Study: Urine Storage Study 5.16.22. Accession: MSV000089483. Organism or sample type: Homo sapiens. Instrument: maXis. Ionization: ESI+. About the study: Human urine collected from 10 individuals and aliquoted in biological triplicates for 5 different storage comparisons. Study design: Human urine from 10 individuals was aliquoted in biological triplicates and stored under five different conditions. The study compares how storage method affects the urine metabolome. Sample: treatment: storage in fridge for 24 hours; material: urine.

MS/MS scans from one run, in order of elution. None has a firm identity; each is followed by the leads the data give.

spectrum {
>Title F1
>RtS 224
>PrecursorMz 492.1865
133.0640 100 = C9H9O+, 263.1062 63 = C18H15O2+, 299.1268 59 = C18H19O4+, 107.0485 56 = C7H7O+, 281.1168 55 = C18H17O3+, 282.1219 20, 145.0654 17, 300.1289 13,
264.1104 11, 245.0963 10, 134.0665 9, 149.0594 8 = C9H9O2+, 113.0243 8, 159.0789 7 = C11H11O+
}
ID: Tentatively Enterolactone 3''-glucuronide, O=C1OCC(Cc2cccc(OC3OC(C(=O)O)C(O)C(O)C3O)c2)C1Cc1cccc(O)c1 or a related isomer (C24H26O10, [M+NH4]+).
Chance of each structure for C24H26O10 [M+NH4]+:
Enterolactone 3''-glucuronide, O=C1OCC(Cc2cccc(OC3OC(C(=O)O)C(O)C(O)C3O)c2)C1Cc1cccc(O)c1: 0.26
Enterolactone 3'-glucuronide, O=C1OCC(Cc2cccc(O)c2)C1Cc1cccc(OC2OC(C(=O)O)C(O)C(O)C2O)c1: 0.24
none of these: 0.50

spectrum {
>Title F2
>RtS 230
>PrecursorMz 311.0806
156.0765 100 = C6H10N3O2+, 85.0280 52 = C4H5O2+, 156.0116 34 = C6H6NO2S+, 108.0436 31 = C6H6NO+, 92.0502 25, 311.0781 20 = precursor, 167.1069 20 = C10H15O2+, 251.1277 14,
149.0966 13, 144.1011 11, 121.1009 10 = C9H13+, 105.0688 9 = C8H9+, 218.0204 8, 155.0682 8
}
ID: [M+H]+ of C12H14N4O4S; best candidate, uncertain: Sulfadimethoxine, COc1cc(NS(=O)(=O)c2ccc(N)cc2)nc(OC)n1. Likely class: Benzene and substituted derivatives.
Chance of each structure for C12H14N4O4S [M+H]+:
Sulfadimethoxine, COc1cc(NS(=O)(=O)c2ccc(N)cc2)nc(OC)n1: 0.57
sulphamoprine, COc1cc(OC)nc(NS(=O)(=O)c2ccc(N)cc2)n1: 0.15
Sulfadoxine, COc1ncnc(NS(=O)(=O)c2ccc(N)cc2)c1OC: 0.10
none of these: 0.18

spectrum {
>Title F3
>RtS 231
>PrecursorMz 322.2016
85.0284 100 = C4H5O2+, 91.0536 34 = C7H7+, 161.0956 24 = C11H13O+, 322.2018 17 = precursor, 263.1294 16, 144.1005 13 = C7H14NO2+, 133.1019 6, 119.0858 5 = C9H11+,
143.0876 5, 92.0566 4, 203.0658 2, 264.1321 2
}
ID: C18H28NO4+; most likely C18H27NO4 as [M+H]+. No structure assigned.

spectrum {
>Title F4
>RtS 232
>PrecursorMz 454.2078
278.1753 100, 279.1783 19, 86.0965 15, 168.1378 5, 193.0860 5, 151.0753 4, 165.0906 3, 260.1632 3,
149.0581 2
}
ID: C22H32NO9+; most likely C22H31NO9 as [M+H]+. No structure assigned.

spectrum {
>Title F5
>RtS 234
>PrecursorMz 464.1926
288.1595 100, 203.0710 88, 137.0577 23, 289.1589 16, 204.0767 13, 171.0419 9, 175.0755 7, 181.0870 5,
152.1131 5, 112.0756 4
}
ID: C23H30NO9+; most likely C23H29NO9 as [M+H]+. No structure assigned.

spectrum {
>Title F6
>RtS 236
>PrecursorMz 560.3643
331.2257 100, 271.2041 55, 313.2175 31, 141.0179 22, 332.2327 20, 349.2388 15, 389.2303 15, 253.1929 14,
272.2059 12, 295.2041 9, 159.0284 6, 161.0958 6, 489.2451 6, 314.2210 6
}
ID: The ion is C25H54NO12+. A better scan would help confirm this. Some main peaks are unassigned, so the spectrum may be mixed.

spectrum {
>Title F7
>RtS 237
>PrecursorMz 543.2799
331.2267 100 = C21H31O3+, 271.2050 74 = C19H27O+, 347.2219 47 = C21H31O4+, 253.1954 39, 313.2161 39 = C21H29O2+, 329.2109 39 = C21H29O3+, 141.0184 36 = C6H5O4+, 295.2039 27 = C21H27O+,
332.2308 22, 272.2087 17, 348.2254 17, 330.2139 16, 159.0289 16 = C6H7O5+, 283.2052 16 = C20H27O+
}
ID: Tentatively Cortolone-3-glucuronide, CC12CC(OC3OC(C(=O)O)C(O)C(O)C3O)CCC1CCC1C2C(=O)CC2(C)C1CCC2(O)C(O)CO or a related isomer (C27H42O11, [M+H]+).
Chance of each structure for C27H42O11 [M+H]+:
CC12CCC(OC3OC(C(=O)O)C(O)C(O)C3O)CC1CCC1C2C(=O)CC2(C)C1CCC2(O)C(O)CO: 0.23
Cortolone-3-glucuronide, CC12CC(OC3OC(C(=O)O)C(O)C(O)C3O)CCC1CCC1C2C(=O)CC2(C)C1CCC2(O)C(O)CO: 0.13
CC12CCC(O)CC1CCC1C2C(O)CC2(C)C1CCC2(O)C(=O)COC1OC(C(=O)O)C(O)C(O)C1O: 0.05
none of these: 0.59

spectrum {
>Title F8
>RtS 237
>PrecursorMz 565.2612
389.2306 100 = C23H33O5+, 387.2131 51 = C21H32NaO5+, 199.0203 35 = C6H8NaO6+, 565.2606 25 = precursor, 563.2415 23, 390.2360 21, 388.2150 21, 405.2267 8 = C23H33O6+,
391.2373 7, 163.0034 5, 141.0181 5 = C6H5O4+, 267.1164 5 = C21H15+
}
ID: C27H42NaO11+; most likely C27H42O11 as [M+Na]+. No structure assigned.
Chance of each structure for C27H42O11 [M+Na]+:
Cortolone-3-glucuronide, CC12CC(OC3OC(C(=O)O)C(O)C(O)C3O)CCC1CCC1C2C(=O)CC2(C)C1CCC2(O)C(O)CO: 0.46
CC12CCC(O)CC1CCC1C2C(O)CC2(C)C1CCC2(O)C(=O)COC1OC(C(=O)O)C(O)C(O)C1O: 0.06
CC12CCC(OC3OC(C(=O)O)C(O)C(O)C3O)CC1CCC1C2C(O)CC2(C)C1CCC2(O)C(=O)CO: 0.04
none of these: 0.44

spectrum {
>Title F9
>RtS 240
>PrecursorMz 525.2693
301.2161 100 = C20H29O2+, 313.2154 59 = C21H29O2+, 295.2059 48, 331.2259 43 = C21H31O3+, 283.2053 27 = C20H27O+, 319.2274 23, 302.2179 23, 253.1944 22 = C19H25+,
314.2198 17, 271.2052 15 = C19H27O+, 332.2321 13, 267.2111 13, 296.2077 12, 227.1785 11 = C17H23+
}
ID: C27H41O10+; most likely C27H40O10 as [M+H]+. No structure assigned. Likely class: Steroids and steroid derivatives.
Chance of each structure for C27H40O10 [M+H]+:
CC12CC(=O)C3C(CCC4CC(O)CCC43C)C1CCC2C(=O)COC1OC(C(=O)O)C(O)C(O)C1O: 0.08
CC12CC(=O)C3C(CCC4CC(OC5OC(C(=O)O)C(O)C(O)C5O)CCC43C)C1CCC2C(=O)CO: 0.07
CC12CCC(=O)CC1CCC1C2CCC2(C)C1CCC2(O)C(=O)COC1OC(C(=O)O)C(O)C(O)C1O (in silico): 0.03
none of these: 0.82

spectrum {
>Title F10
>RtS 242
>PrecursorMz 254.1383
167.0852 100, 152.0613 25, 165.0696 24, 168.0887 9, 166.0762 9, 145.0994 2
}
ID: The ion is C13H20NO4+.

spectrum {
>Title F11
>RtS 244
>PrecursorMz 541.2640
329.2101 100 = C21H29O3+, 347.2207 87 = C21H31O4+, 271.2045 32 = C19H27O+, 311.2007 27 = C21H27O2+, 330.2132 27, 253.1944 24 = C19H25+, 299.2000 17 = C20H27O2+, 348.2279 16 = C21H32O4+•,
149.1325 15 = C11H17+, 243.1750 14, 269.1903 11, 293.1902 10, 141.0171 10 = C6H5O4+, 225.1636 9 = C17H21+
}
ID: Tentatively CC12CCC(OC3OC(C(=O)O)C(O)C(O)C3O)CC1CCC1C2C(=O)CC2(C)C1CCC2(O)C(=O)CO or a related isomer (C27H40O11, [M+H]+). Likely class: Steroids and steroid derivatives.
Chance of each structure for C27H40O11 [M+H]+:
CC12CCC(OC3OC(C(=O)O)C(O)C(O)C3O)CC1CCC1C2C(=O)CC2(C)C1CCC2(O)C(=O)CO: 0.33
CC12CCC(O)CC1CCC1C2C(=O)CC2(C)C1CCC2(O)C(=O)COC1OC(C(=O)O)C(O)C(O)C1O: 0.23
none of these: 0.44

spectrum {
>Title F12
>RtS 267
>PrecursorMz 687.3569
355.1727 100, 199.0204 48 = C6H8NaO6+, 217.0331 19 = C8H9O7+, 356.1781 19, 181.0091 5 = C6H6NaO5+, 162.9998 4, 200.0240 4, 357.1716 3,
445.1364 3, 157.0130 2
}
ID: Ion formula probably C32H56NaO14+.

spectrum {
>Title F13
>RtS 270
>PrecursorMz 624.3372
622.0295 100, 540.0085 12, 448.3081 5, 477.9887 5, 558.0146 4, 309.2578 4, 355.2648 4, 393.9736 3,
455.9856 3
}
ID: Ion formula probably C32H50NO11+. A better scan would help confirm this. Some main peaks are unassigned, so the spectrum may be mixed.

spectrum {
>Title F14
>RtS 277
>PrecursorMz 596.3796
138.0540 100 = C7H8NO2+, 204.0868 77 = C8H14NO5+, 168.0649 48 = C8H10NO3+, 186.0760 46 = C8H12NO4+, 144.0639 38, 126.0553 25 = C6H8NO2+, 357.2808 11, 139.0580 9,
205.0829 7, 147.1187 6, 84.0432 6 = C4H6NO+, 97.0261 5, 169.0685 5, 121.1021 5
}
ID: Tentatively CC(=O)NC1C(OC2CC3C4CCC(C(C)CCC(=O)O)C4(C)CCC3C3(C)CCC(O)CC23)OC(CO)C(O)C1O or a related isomer (C32H53NO9, [M+H]+). Likely class: Steroids and steroid derivatives.
Chance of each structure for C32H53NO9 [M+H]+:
CC(=O)NC1C(OC2CC3C4CCC(C(C)CCC(=O)O)C4(C)CCC3C3(C)CCC(O)CC23)OC(CO)C(O)C1O: 0.11
CC(=O)NC1C(OC2CCC3(C)C(C2)CC(O)C2C3CCC3(C)C(C(C)CCC(=O)O)CCC23)OC(CO)C(O)C1O: 0.08
CC(=O)NC1C(OC2CC3CC(O)CCC3(C)C3CCC4(C)C(C(C)CCC(=O)O)CCC4C23)OC(CO)C(O)C1O: 0.05
CC(=O)NC1C(OC2CCC3(C)C(CCC4C3CC(O)C3(C)C(C(C)CCC(=O)O)CCC43)C2)OC(CO)C(O)C1O: 0.05
CC(=O)NC1C(OC2CCC3(C)C(C2)C(O)CC2C4CCC(C(C)CCC(=O)O)C4(C)CCC23)OC(CO)C(O)C1O: 0.04
none of these: 0.67

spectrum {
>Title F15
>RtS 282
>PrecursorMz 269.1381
209.1174 100 = C12H17O3+ (C2H4O2 lost), 153.0537 16 = C8H9O3+, 139.0379 14 = C7H7O3+, 210.1197 10, 135.0465 7, 109.1005 4 = C8H13+, 119.0901 3
}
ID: [M+H]+ of C14H20O5; best candidate, uncertain: CCCCCc1oc(CCC(=O)O)c(C(=O)O)c1C.
Chance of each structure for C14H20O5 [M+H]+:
CCCCCc1oc(CCC(=O)O)c(C(=O)O)c1C: 0.53
none of these: 0.47

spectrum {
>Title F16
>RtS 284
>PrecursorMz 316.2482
85.0279 100 = C4H5O2+, 316.2487 20 = precursor, 257.1772 17, 144.1013 8 = C7H14NO2+, 173.1566 5, 134.9638 5, 177.0330 5, 98.9872 4,
136.9298 4, 149.0590 4, 170.9857 4, 258.1760 4, 152.9744 3, 159.0200 3
}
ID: The ion is C17H34NO4+. Likely class: Fatty Acyls. A better scan would help confirm this.

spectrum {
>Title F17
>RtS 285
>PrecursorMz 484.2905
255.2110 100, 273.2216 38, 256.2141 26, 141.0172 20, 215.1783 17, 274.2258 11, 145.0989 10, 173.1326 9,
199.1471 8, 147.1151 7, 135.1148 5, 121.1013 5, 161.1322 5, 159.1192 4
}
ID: The ion is C25H42NO8+.

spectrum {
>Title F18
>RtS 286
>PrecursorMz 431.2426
255.2102 100 = C19H27+, 147.1165 30 = C11H15+, 159.1164 22 = C12H15+, 161.1345 19, 256.2116 14, 173.1330 11, 145.1014 11 = C11H13+, 95.0866 9,
431.2403 9 = precursor, 105.0684 6, 149.1340 5, 121.0998 5 = C9H13+, 146.1017 5, 200.1491 4
}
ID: The ion is C25H35O6+. Likely class: Steroids and steroid derivatives. A better scan would help confirm this.
Chance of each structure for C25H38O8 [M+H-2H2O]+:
Androsterone glucuronide, CC12CCC3C(CCC4CC(OC5OC(C(=O)O)C(O)C(O)C5O)CCC43C)C1CCC2=O: 0.30
none of these: 0.70

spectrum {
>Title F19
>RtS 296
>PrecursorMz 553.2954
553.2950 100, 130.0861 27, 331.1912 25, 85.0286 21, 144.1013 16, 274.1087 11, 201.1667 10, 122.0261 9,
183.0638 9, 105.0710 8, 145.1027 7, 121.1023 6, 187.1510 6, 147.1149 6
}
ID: Fragments with one fitting formula: 144.1013 C7H14NO2+, 130.0861 C6H12NO2+, 85.0286 C4H5O2+. Formula: undetermined. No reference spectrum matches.

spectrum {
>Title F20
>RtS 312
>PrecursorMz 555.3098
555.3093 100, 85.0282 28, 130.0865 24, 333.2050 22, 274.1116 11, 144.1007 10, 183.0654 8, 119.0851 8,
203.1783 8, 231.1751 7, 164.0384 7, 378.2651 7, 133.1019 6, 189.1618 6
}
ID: Fragments with one fitting formula: 130.0865 C6H12NO2+, 119.0851 C9H11+, 85.0282 C4H5O2+. Formula: undetermined. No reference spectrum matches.

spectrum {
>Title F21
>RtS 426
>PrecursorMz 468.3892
133.0858 100, 89.0593 48, 283.1746 31 = C12H27O7+, 177.1109 25, 134.0890 10, 239.1500 7, 87.0436 5 = C4H7O2+
}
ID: C24H54NO7+; most likely C24H50O7 as [M+NH4]+. No structure assigned.
Chance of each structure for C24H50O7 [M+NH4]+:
Hexaethylene glycol monododecyl ether, CCCCCCCCCCCCOCCOCCOCCOCCOCCOCCO: 0.15
CCCCCCCCCCC(C)OCCOCCOCCOCCOCCOCCO (in silico): 0.05
CCCCCCCC(CCCC)OCCOCCOCCOCCOCCOCCO: 0.04
none of these: 0.76

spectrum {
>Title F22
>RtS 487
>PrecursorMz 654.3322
581.2422 100 = C29H43O8P2+ (C4H11N lost), 637.3053 70 = C33H51O8P2+ (NH3 lost), 582.2455 32, 638.3088 27, 525.1799 23 = C25H35O8P2+, 393.0870 18 = C18H21NO5P2+•, 337.0224 11 = C11H15O8P2+, 526.1842 7,
583.2468 7, 639.3106 6, 469.1195 3, 394.0881 3
}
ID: Ion formula probably C33H54NO8P2+. This spectrum alone may not be enough to confirm it.
Chance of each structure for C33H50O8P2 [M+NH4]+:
CC(C)(C)c1ccc(OP2(=O)OCC3(CO2)COP(=O)(Oc2ccc(C(C)(C)C)cc2C(C)(C)C)OC3)c(C(C)(C)C)c1: 0.30
none of these: 0.70

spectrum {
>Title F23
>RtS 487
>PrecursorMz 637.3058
581.2424 100 = C29H43O8P2+ (C4H8 lost), 525.1799 39 = C25H35O8P2+, 393.0865 35 = C15H23O8P2+, 582.2454 33, 637.3057 30 = precursor, 337.0235 29, 526.1821 8, 583.2495 8,
469.1163 7 = C21H27O8P2+, 147.1154 6 = C11H15+, 394.0890 4, 239.0453 4 = C11H12O4P+, 338.0272 4
}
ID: Ion formula probably C33H51O8P2+.
Chance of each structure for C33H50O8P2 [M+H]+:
CC(C)(C)c1ccc(OP2(=O)OCC3(CO2)COP(=O)(Oc2ccc(C(C)(C)C)cc2C(C)(C)C)OC3)c(C(C)(C)C)c1: 0.47
none of these: 0.53

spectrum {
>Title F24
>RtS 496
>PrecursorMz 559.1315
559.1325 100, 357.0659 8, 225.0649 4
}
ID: Likely siloxane background ion. A better scan would help confirm this.

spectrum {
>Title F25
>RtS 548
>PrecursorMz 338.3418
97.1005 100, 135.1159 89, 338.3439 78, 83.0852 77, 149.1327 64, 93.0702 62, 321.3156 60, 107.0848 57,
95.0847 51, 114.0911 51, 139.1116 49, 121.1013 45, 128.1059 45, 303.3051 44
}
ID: Losses from the precursor: NH3 to 321.3156, H2O + NH3 to 303.3051. Formula candidates: C22H44NO+, score 0.88. Top candidate: [M+H]+ of C22H43NO. If C22H44NO+: assigned ions: 149.1327 C11H17+, 139.1116 C9H15O+, 135.1159 C10H15+, 128.1059 C7H14NO+, 121.1013 C9H13+, 114.0911 C6H12NO+, 107.0848 C8H11+, 97.1005 C7H13+, 95.0847 C7H11+, 93.0702 C7H9+, 83.0852 C6H11+. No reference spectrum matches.

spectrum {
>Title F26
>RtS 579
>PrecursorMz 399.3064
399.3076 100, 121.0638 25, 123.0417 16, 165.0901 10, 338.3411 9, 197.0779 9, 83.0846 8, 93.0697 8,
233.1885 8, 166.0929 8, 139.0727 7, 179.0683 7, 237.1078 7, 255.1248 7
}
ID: Fragments with one fitting formula: 93.0697 C7H9+, 83.0846 C6H11+. Formula: undetermined. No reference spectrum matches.

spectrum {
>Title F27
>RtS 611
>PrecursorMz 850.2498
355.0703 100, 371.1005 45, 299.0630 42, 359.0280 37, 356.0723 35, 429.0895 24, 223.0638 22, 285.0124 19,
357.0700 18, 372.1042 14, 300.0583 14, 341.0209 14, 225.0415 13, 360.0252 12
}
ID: Likely siloxane background ion.

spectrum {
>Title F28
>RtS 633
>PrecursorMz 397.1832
165.0925 100, 121.0640 99 = C8H9O+, 209.0767 84 = C9H14NaO4+, 123.0416 69 = C5H8NaO2+, 397.1788 49 = precursor, 233.1865 41 = C14H26NaO+, 107.0851 38 = C8H11+, 237.1122 35 = C13H17O4+,
199.0815 32, 271.1590 31, 225.0745 28 = C11H13O5+, 195.0996 27, 395.2072 27
}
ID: Ion formula probably C18H30NaO8+. A better scan would help confirm this.

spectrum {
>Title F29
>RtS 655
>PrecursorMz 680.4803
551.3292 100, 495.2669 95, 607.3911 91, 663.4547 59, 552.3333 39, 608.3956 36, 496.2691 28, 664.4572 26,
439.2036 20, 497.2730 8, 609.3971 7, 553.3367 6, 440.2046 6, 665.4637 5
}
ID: Ion formula probably C42H67NO4P+.
